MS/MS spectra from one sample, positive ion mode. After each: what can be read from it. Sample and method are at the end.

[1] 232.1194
150.066 (100, C7H8N3O+), 83.061 (37, C4H7N2+), 148.087 (21, C8H10N3+), 107.061 (14, C6H7N2+), 151.070 (10), 188.094 (5, C9H10N5+)
Assignment: Ion C11H14N5O+, likely [M+H]+ of C11H13N5O; structure open. A better scan would help confirm this. Elutes at 5.9 min.

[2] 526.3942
89.060 (100, C4H9O2+), 133.086 (59, C6H13O3+), 339.289 (33), 109.102 (33, C8H13+), 85.102 (29, C6H13+), 229.147 (25, C15H19NO+•), 95.087 (22), 493.396 (20), 177.115 (19, C11H15NO+•), 97.103 (16), 83.087 (9, C6H11+), 81.071 (9), 181.161 (8), 481.380 (8), 243.234 (7), 327.207 (7), 339.257 (7), 173.120 (5), 111.118 (5, C8H15+), 121.103 (5), 117.092 (4, C6H13O2+), 107.087 (4, C8H11+), 163.150 (4)
Assignment: Best ion formula, uncertain: C26H56NO9+. The call may need more than this one scan. Elutes at 5.9 min.

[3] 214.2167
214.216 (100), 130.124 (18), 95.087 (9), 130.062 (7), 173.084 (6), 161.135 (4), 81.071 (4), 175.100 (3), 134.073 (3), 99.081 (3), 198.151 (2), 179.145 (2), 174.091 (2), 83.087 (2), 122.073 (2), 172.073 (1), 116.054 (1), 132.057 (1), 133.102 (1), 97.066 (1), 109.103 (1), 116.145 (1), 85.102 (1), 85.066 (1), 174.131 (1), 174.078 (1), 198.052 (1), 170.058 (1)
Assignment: Best ion formula, uncertain: C13H28NO+. Elutes at 5.9 min.

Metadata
MS platform: Q Exactive
Run type: blank
Title: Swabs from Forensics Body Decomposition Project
